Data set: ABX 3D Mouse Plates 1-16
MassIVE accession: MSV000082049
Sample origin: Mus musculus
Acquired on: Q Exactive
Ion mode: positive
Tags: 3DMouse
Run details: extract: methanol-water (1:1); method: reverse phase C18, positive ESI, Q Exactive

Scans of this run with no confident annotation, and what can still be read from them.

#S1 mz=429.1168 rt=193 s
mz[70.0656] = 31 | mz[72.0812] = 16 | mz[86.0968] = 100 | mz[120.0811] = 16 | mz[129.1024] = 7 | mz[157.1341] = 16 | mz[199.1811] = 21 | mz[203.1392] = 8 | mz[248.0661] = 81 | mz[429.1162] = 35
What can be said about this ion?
Low-mass fragments fit 157.1341 C8H17N2O+, 120.0811 C8H10N+, 86.0968 C5H12N+, 72.0812 C4H10N+, 70.0656 C4H8N+.

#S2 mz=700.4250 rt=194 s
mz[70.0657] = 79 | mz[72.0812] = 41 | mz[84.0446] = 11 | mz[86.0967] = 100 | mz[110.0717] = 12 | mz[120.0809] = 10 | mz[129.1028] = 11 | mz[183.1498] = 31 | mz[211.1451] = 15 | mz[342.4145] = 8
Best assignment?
Best ion formula, uncertain: C32H58N7O10+. This scan alone may not settle the call. Confidence 0.69.
Assigned peaks: 70.0657 C4H8N+; 72.0812 C4H10N+; 84.0446 C4H6NO+; 86.0967 C5H12N+; 110.0717 C5H8N3+; 120.0809 C8H10N+; 129.1028 C6H13N2O+; 183.1498 C10H19N2O+; 211.1451 C11H19N2O2+

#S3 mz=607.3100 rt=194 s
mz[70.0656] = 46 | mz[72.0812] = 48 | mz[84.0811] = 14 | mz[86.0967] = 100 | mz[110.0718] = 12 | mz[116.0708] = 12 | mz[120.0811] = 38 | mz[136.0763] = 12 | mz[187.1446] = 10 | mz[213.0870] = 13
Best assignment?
Low-mass fragments fit 136.0763 C8H10NO+, 120.0811 C8H10N+, 116.0708 C5H10NO2+, 86.0967 C5H12N+, 84.0811 C5H10N+, 72.0812 C4H10N+, 70.0656 C4H8N+.

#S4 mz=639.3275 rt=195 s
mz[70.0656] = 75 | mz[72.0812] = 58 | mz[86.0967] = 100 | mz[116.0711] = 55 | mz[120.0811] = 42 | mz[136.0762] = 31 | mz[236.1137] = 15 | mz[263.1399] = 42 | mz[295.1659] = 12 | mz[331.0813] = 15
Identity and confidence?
Best ion formula, uncertain: C30H47N4O11+. This scan alone may not settle the call. Confidence 0.71.
Assigned peaks: 70.0656 C4H8N+; 72.0812 C4H10N+; 86.0967 C5H12N+; 116.0711 C5H10NO2+; 120.0811 C8H10N+; 136.0762 C8H10NO+; 236.1137 C9H18NO6+; 263.1399 C14H19N2O3+; 295.1659 C15H23N2O4+; 331.0813 C17H15O7+
Candidates for C30H46N4O11 [M+H]+, with the chance of each: CC(C)CC(NC(=O)C(NCC(=O)C(O)C(O)C(O)CO)C(C)O)C(=O)NC(Cc1ccccc1)C(=O)N1CCCC1C(=O)O (in silico): 0.07; CCC(C)C(NC(=O)C(NCC(=O)C(O)C(O)C(O)CO)C(C)O)C(=O)NC(Cc1ccccc1)C(=O)N1CCCC1C(=O)O (in silico): 0.07; none of these: 0.86

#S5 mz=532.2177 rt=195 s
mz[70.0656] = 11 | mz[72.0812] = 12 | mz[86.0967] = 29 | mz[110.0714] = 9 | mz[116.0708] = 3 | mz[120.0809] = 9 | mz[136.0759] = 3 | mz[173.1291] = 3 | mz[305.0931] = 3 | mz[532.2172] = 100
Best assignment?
Low-mass fragments fit 173.1291 C8H17N2O2+, 136.0759 C8H10NO+, 120.0809 C8H10N+, 116.0708 C5H10NO2+, 110.0714 C5H8N3+, 86.0967 C5H12N+, 72.0812 C4H10N+, 70.0656 C4H8N+.

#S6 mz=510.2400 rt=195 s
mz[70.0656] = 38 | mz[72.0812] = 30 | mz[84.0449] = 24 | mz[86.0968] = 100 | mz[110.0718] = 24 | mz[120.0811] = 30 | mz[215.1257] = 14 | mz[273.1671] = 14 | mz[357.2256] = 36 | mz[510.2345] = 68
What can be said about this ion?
Low-mass fragments fit 120.0811 C8H10N+, 86.0968 C5H12N+, 84.0449 C4H6NO+, 72.0812 C4H10N+, 70.0656 C4H8N+.

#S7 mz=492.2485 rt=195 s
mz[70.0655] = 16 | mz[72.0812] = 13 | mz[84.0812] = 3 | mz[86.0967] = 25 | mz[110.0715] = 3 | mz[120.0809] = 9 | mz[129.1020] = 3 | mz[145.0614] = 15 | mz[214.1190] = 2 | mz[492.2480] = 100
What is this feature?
Best ion formula, uncertain: C26H35N3NaO5+. Another ion of the same compound would help confirm this. Confidence 0.55.
Assigned peaks: 70.0655 C4H8N+; 72.0812 C4H10N+; 84.0812 C5H10N+; 86.0967 C5H12N+; 110.0715 C5H8N3+; 120.0809 C8H10N+; 129.1020 C6H13N2O+; 145.0614 C5H9N2O3+; 214.1190 C9H16N3O3+; 492.2480 C26H35N3NaO5+ precursor

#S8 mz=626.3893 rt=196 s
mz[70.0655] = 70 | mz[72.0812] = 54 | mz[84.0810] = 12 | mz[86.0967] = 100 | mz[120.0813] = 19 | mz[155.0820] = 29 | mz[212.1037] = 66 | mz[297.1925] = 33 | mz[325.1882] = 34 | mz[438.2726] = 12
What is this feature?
[M+H]+ of C29H51N7O8; a weak lead is CCC(C)C(NC(=O)CNC(=O)C(CC(C)C)NC(=O)C1CCCN1)C(=O)NC(C(=O)NCC(=O)NCC(=O)O)C(C)CC or something close to it. Class: Polypeptides. Confidence 0.51.
Assigned peaks: 70.0655 C4H8N+; 72.0812 C4H10N+; 84.0810 C5H10N+; 86.0967 C5H12N+; 120.0813 C8H10N+; 155.0820 C7H11N2O2+; 212.1037 C9H14N3O3+; 325.1882 C15H25N4O4+; 438.2726 C21H36N5O5+ (loss of C8H16N2O3)
